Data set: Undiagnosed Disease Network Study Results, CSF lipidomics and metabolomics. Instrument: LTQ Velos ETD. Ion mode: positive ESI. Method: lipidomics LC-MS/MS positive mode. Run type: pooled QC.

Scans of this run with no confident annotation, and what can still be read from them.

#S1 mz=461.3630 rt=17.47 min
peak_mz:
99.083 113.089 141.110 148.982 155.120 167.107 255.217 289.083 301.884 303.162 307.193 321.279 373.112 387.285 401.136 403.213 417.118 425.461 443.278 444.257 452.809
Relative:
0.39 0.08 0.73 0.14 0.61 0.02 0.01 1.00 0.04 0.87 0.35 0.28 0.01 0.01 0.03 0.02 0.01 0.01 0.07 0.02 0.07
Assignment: Composition C29H49O4+; not identified further. This scan alone may not settle the call. Some main peaks are unassigned, so the spectrum may be mixed.

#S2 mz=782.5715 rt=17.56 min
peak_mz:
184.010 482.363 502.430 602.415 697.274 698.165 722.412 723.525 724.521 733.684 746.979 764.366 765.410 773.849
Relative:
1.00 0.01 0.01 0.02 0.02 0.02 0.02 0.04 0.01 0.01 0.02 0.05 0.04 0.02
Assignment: Composition C44H81NO8P+; not identified further. This scan alone may not settle the call.

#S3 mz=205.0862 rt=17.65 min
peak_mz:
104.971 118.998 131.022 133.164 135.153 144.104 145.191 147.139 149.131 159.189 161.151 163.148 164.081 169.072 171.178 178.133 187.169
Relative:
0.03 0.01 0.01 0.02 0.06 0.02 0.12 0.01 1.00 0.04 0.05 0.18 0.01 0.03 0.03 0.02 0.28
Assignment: Ion formula probably C12H13O3+. This scan alone may not settle the call. Some main peaks are unassigned, so the spectrum may be mixed.

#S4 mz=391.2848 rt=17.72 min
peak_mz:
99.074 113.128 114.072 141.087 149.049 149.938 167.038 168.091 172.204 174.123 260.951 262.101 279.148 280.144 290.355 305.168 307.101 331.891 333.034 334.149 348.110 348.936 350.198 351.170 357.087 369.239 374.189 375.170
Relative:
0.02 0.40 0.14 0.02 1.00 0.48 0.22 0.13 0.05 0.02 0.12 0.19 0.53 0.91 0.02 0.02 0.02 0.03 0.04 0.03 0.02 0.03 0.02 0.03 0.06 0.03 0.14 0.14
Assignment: Composition C24H39O4+; not identified further. This scan alone may not settle the call. Some main peaks are unassigned, so the spectrum may be mixed.

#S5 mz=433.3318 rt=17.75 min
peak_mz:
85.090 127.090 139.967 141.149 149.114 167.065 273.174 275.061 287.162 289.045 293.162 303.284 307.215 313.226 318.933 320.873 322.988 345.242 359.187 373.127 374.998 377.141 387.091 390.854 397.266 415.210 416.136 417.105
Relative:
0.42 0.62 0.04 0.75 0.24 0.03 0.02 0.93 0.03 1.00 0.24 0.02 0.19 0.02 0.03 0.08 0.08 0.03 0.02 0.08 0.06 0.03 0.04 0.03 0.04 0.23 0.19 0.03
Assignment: Ion formula probably C27H45O4+. This scan alone may not settle the call. Some main peaks are unassigned, so the spectrum may be mixed.

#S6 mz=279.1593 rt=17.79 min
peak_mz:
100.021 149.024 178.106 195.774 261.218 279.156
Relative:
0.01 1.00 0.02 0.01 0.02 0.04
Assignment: Likely formula C16H22O4 ([M+H]+, ion C16H23O4+). Likely class: Benzene and substituted derivatives. (p = 0.85).
Peak formulas, by exact mass: 149.024 C8H5O3+
Structure candidates for C16H22O4 [M+H]+, most likely first: Dibutyl phthalate, CCCCOC(=O)c1ccccc1C(=O)OCCCC 0.30; Octyl hydrogen phthalate, CCCCCCCCOC(=O)c1ccccc1C(=O)O 0.06; Diisobutyl phthalate, CC(C)COC(=O)c1ccccc1C(=O)OCC(C)C 0.05; not listed 0.59

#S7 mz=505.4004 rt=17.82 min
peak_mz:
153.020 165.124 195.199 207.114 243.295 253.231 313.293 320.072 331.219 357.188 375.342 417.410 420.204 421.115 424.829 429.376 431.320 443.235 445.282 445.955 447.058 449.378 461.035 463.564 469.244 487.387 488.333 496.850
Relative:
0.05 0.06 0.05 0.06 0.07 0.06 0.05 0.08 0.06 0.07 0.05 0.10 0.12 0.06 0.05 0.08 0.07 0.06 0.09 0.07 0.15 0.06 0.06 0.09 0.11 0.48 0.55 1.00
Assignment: Ion formula probably C30H53N2O4+. This scan alone may not settle the call. Some main peaks are unassigned, so the spectrum may be mixed.

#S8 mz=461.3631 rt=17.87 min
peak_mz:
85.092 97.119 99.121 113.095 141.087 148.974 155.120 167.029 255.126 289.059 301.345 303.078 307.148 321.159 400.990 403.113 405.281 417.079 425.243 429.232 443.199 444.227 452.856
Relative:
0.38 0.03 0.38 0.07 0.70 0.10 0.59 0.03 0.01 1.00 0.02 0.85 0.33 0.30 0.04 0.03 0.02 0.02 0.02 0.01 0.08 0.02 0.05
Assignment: Ion formula probably C29H49O4+. This scan alone may not settle the call. Some main peaks are unassigned, so the spectrum may be mixed.

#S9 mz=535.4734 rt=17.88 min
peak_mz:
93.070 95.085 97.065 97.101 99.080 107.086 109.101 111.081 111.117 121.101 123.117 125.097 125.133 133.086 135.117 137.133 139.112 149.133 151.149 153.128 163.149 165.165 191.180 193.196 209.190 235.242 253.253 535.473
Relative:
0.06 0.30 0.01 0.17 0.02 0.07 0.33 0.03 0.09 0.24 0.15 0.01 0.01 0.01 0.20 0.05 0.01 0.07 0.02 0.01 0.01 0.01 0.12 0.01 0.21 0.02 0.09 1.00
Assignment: Ion formula probably C34H63O4+.
Peak formulas, by exact mass: 93.070 C7H9+; 95.085 C7H11+; 97.065 C6H9O+; 97.101 C7H13+; 99.080 C6H11O+; 107.086 C8H11+; 109.101 C8H13+; 111.081 C7H11O+; 111.117 C8H15+; 121.101 C9H13+; 123.117 C9H15+; 135.117 C10H15+; 137.133 C10H17+; 139.112 C9H15O+; 149.133 C11H17+; 151.149 C11H19+; 191.180 C14H23+; 209.190 C14H25O+; 235.242 C17H31+; 253.253 C17H33O+; 535.473 C34H63O4+ precursor

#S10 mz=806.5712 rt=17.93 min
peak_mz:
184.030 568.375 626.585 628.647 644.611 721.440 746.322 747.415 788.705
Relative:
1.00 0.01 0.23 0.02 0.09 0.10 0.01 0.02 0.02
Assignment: Ion formula probably C46H81NO8P+. This scan alone may not settle the call. (p = 0.67)

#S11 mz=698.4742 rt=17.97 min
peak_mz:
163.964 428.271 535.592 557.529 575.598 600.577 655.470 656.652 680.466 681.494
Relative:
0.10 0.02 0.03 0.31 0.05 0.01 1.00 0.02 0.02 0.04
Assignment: Tentatively the lipid PE 31:1 (C36H70NO8P, [M+Na]+). This scan alone may not settle the call. (p = 0.69).
Peak formulas, by exact mass: 655.470 C35H69NaO7P+

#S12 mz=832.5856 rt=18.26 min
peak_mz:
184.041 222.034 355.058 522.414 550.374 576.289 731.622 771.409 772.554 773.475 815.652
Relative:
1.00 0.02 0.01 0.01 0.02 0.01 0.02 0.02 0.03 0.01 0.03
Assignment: Composition C48H83NO8P+; not identified further. This scan alone may not settle the call.

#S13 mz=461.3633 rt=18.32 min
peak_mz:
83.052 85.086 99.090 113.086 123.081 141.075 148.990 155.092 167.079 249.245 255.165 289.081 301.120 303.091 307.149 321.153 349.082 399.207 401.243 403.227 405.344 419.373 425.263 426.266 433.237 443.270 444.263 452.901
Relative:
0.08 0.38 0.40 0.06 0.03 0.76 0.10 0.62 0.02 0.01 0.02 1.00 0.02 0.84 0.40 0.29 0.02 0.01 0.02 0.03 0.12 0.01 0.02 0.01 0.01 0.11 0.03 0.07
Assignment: Composition C29H49O4+; not identified further. This scan alone may not settle the call. Some main peaks are unassigned, so the spectrum may be mixed.

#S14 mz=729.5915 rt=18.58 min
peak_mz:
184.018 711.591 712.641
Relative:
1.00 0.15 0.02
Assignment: Ion formula probably C41H82N2O6P+.

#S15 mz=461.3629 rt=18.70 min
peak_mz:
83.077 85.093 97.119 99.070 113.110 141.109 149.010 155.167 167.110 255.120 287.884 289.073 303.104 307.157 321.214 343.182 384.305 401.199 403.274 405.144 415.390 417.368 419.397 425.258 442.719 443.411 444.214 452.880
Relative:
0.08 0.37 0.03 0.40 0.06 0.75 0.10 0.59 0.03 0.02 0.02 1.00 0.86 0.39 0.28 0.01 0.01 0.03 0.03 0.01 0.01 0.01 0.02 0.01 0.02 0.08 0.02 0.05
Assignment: Composition C29H49O4+; not identified further. This scan alone may not settle the call. Some main peaks are unassigned, so the spectrum may be mixed.

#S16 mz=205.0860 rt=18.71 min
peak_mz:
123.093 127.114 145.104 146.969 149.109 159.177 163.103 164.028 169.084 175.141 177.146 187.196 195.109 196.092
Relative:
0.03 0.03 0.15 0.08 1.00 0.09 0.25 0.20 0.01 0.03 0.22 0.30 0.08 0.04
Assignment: Ion formula probably C12H13O3+. This scan alone may not settle the call. Some main peaks are unassigned, so the spectrum may be mixed.

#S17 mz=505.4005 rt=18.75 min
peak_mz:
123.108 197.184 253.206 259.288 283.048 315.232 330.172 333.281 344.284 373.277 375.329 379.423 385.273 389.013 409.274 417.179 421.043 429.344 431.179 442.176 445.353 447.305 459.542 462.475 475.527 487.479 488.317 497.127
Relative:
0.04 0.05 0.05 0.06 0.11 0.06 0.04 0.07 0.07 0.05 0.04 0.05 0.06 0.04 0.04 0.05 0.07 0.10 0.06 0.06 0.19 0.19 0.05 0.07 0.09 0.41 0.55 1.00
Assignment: Ion formula probably C30H53N2O4+. This scan alone may not settle the call. Some main peaks are unassigned, so the spectrum may be mixed.

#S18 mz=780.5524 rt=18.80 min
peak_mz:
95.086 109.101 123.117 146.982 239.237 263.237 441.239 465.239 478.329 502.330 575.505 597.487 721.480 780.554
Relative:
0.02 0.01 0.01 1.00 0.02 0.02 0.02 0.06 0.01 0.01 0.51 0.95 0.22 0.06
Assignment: Likely formula C42H80NO8P ([M+Na]+, ion C42H80NNaO8P+). (p = 0.83).
Peak formulas, by exact mass: 146.982 C2H5NaO4P+; 465.239 C23H39NaO6P+; 575.505 C37H67O4+; 721.480 C39H71NaO8P+; 780.554 C42H80NNaO8P+ precursor

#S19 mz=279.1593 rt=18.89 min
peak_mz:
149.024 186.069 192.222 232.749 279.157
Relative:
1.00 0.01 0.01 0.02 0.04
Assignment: Likely formula C16H22O4 ([M+H]+, ion C16H23O4+). Likely class: Benzene and substituted derivatives. (p = 0.86).
Peak formulas, by exact mass: 149.024 C8H5O3+; 279.157 C16H23O4+ precursor
Structure candidates for C16H22O4 [M+H]+, most likely first: Dibutyl phthalate, CCCCOC(=O)c1ccccc1C(=O)OCCCC 0.31; Octyl hydrogen phthalate, CCCCCCCCOC(=O)c1ccccc1C(=O)O 0.06; Diisobutyl phthalate, CC(C)COC(=O)c1ccccc1C(=O)OCC(C)C 0.05; not listed 0.58
